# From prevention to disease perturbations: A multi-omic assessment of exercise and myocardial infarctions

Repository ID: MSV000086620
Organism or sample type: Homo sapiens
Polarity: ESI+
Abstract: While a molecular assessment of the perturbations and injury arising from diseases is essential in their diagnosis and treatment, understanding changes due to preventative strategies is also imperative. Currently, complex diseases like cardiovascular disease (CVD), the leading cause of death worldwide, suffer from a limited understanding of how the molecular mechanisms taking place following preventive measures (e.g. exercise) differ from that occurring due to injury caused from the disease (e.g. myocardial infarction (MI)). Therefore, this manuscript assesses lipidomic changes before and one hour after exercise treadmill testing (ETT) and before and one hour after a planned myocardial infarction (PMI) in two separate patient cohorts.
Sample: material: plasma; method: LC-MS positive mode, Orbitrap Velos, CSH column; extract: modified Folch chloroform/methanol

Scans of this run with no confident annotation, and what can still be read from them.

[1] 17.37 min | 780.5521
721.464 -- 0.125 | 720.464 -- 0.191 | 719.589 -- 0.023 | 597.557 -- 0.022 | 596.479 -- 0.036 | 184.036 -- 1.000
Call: Probably PC 36:5, C44H78NO8P, as [M+H]+. (p = 0.75).
Assigned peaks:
184.036 = C4H11NO5P+

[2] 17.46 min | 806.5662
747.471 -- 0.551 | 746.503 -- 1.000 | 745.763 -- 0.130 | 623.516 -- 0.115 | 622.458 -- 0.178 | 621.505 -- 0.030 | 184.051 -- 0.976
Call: Best ion formula, uncertain: C46H81NO8P+. Some main peaks are unassigned, so the spectrum may be mixed.

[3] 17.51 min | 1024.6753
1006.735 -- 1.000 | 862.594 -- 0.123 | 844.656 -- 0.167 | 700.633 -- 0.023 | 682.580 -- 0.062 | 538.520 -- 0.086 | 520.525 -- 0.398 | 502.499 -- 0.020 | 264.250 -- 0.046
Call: Best ion formula, uncertain: C52H98NO18+. This scan alone may not settle the call. Some main peaks are unassigned, so the spectrum may be mixed.

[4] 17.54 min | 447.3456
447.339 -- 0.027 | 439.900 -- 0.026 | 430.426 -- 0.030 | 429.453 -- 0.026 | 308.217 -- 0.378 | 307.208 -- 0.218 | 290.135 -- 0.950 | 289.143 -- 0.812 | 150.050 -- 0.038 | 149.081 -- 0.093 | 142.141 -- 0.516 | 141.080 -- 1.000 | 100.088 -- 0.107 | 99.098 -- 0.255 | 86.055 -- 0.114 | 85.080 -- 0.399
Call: Best ion formula, uncertain: C28H47O4+. This scan alone may not settle the call. Some main peaks are unassigned, so the spectrum may be mixed.

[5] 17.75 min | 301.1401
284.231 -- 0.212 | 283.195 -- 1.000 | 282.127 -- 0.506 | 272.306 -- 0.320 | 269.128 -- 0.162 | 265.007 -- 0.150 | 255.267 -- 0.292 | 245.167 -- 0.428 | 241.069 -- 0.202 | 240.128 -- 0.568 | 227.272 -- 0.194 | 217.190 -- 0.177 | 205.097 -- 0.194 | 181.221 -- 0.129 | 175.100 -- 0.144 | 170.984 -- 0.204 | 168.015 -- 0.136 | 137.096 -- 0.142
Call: Best ion formula, uncertain: C16H22NaO4+. This scan alone may not settle the call.

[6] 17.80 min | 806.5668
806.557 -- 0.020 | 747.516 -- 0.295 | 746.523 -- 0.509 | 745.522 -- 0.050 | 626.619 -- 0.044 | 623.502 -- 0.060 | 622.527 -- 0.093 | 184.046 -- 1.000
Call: Best ion formula, uncertain: C46H81NO8P+.

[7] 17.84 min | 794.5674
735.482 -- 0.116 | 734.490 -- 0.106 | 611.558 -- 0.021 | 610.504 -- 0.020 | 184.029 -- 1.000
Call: Best ion formula, uncertain: C45H81NO8P+. This scan alone may not settle the call. (p = 0.70).
Assigned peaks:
184.029 = C8H9O3P+•
734.490 = C42H71O8P+•

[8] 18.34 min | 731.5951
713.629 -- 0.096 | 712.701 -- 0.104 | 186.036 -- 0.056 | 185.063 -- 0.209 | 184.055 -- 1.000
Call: Best ion formula, uncertain: C41H82N2O6P+. What was isolated is the M+2 isotope of that ion.

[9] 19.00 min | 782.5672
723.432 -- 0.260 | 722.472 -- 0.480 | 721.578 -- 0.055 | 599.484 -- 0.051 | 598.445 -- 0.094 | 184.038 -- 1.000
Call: Probably PC 36:4, C44H80NO8P, as [M+H]+. (p = 0.83).
Assigned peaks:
184.038 = C11H6NO2+
598.445 = C30H65NO8P+
599.484 = C42H63O2+

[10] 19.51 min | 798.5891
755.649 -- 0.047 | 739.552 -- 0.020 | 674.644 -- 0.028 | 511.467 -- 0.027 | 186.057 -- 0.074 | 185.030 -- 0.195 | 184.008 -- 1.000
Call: Best ion formula, uncertain: C45H83NO8P+. What was isolated is the M+2 isotope of that ion.

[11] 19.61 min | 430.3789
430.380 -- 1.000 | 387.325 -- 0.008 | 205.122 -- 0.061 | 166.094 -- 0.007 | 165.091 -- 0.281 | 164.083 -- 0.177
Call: Fragments with one fitting formula: 165.091 C10H13O2+. Ranked ion formulas (unconfirmed): C25H53NO2P+ 0.08. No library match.

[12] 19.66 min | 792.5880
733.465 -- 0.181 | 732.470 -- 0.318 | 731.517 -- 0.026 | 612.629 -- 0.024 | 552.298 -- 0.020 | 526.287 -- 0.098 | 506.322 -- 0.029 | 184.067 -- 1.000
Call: Best ion formula, uncertain: C46H83NO7P+. Some main peaks are unassigned, so the spectrum may be mixed.

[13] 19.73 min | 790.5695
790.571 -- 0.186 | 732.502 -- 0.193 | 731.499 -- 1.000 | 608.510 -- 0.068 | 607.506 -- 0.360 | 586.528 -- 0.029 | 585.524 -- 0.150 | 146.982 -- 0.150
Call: Ion C44H82NNaO7P+, likely [M+Na]+ of C44H82NO7P; structure open. (p = 0.74).
Assigned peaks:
146.982 = C2H5NaO4P+
585.524 = C39H69O3+
731.499 = C41H73NaO7P+ loss of C3H9N
790.571 = C44H82NNaO7P+ precursor

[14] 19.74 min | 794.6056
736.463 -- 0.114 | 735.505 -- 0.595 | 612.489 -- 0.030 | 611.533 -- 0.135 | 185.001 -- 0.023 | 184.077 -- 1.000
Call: Composition C46H85NO7P+; not identified further. This scan alone may not settle the call.

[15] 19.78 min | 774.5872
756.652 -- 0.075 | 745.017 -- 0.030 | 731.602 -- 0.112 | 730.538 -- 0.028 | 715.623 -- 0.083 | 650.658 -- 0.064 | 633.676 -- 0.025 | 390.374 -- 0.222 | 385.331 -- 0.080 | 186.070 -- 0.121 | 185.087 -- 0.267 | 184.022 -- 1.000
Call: Best ion formula, uncertain: C46H80NO8+.
Assigned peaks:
385.331 = C23H45O4+
390.374 = C26H48NO+
